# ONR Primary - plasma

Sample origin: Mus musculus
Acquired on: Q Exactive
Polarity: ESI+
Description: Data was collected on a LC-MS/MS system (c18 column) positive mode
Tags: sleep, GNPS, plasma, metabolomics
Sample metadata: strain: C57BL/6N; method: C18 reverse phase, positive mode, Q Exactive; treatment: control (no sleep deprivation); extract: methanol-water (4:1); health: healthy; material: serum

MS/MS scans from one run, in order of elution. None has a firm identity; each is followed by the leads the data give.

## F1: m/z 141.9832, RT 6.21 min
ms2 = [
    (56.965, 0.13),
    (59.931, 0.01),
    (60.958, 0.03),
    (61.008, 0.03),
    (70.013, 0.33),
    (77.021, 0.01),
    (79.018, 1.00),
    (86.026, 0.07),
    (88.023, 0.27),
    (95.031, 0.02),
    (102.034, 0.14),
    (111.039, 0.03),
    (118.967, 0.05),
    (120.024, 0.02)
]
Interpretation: Low-mass fragments fit 79.018 C5H3O+. Formula: undetermined. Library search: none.

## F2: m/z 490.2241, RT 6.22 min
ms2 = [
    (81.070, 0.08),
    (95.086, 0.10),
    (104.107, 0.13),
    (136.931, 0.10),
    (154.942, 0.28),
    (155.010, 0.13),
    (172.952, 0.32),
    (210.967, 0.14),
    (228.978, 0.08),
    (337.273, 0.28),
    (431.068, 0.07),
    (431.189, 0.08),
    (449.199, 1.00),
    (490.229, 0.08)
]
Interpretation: Low-mass fragments fit 104.107 C5H14NO+, 95.086 C7H11+, 81.070 C6H9+. Formula: undetermined. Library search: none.

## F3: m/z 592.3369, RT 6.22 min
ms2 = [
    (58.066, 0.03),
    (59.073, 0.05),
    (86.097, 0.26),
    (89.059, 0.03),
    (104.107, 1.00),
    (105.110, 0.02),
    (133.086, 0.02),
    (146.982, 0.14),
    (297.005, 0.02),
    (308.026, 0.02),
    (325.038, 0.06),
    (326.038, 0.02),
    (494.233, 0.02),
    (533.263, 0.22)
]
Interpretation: Losses from the precursor: C3H9N to 533.263. Assigned ions: 533.263 C27H43NaO7P+, 146.982 C2H5NaO4P+, 104.107 C5H14NO+, 86.097 C5H12N+. Likely the lipid LPC 22:5 (C30H52NO7P, [M+Na]+). Estimated probability 0.87.

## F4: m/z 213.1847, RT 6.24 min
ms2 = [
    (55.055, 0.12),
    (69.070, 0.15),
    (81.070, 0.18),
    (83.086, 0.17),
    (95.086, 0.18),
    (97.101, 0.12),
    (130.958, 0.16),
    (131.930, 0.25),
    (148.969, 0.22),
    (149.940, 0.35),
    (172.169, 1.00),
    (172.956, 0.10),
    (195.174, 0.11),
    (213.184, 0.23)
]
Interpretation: Losses from the precursor: H2O to 195.174. Fragment formulas: 95.086 C7H11+, 83.086 C6H11+, 81.070 C6H9+, 69.070 C5H9+. Ion C13H25O2+, likely [M+H]+ of C13H24O2; structure open. Much of the strong signal is not assigned to this ion.

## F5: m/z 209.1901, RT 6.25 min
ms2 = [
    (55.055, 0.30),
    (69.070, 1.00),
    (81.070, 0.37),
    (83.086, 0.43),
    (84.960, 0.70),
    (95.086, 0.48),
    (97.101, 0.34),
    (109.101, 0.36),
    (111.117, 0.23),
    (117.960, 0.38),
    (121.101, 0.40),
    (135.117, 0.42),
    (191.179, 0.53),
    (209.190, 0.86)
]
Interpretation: Losses from the precursor: H2O to 191.179. Peaks explained: 191.179 C14H23+, 69.070 C5H9+. Ion C14H25O+, likely [M+H-H2O]+ of C14H26O2; structure open. Likely class: Fatty Acyls. Estimated probability 0.87.

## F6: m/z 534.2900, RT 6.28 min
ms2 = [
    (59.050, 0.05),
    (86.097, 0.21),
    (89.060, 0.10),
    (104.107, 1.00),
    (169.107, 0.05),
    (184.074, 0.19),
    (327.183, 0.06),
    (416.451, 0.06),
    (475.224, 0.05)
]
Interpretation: Low-mass fragments fit 104.107 C5H14NO+, 89.060 C4H9O2+, 86.097 C5H12N+. Formula: undetermined. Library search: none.

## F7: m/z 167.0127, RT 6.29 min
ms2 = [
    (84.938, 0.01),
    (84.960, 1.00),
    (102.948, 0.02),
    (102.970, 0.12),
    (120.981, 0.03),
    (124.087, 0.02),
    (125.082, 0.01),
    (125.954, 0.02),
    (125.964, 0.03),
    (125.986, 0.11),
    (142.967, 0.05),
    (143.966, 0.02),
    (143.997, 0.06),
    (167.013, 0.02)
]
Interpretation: Reads as inorganic or metal-containing ion. Estimated probability 0.80.

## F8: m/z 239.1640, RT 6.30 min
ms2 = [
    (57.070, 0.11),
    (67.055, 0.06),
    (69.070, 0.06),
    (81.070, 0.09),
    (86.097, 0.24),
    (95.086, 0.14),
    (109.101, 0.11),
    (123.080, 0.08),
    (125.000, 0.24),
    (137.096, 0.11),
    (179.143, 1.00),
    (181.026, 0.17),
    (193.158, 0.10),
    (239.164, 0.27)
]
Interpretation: Losses from the precursor: CH2O2 to 193.158, C2H4O2 to 179.143. Low-mass fragments fit 109.101 C8H13+, 95.086 C7H11+, 86.097 C5H12N+. Formula: undetermined. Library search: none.
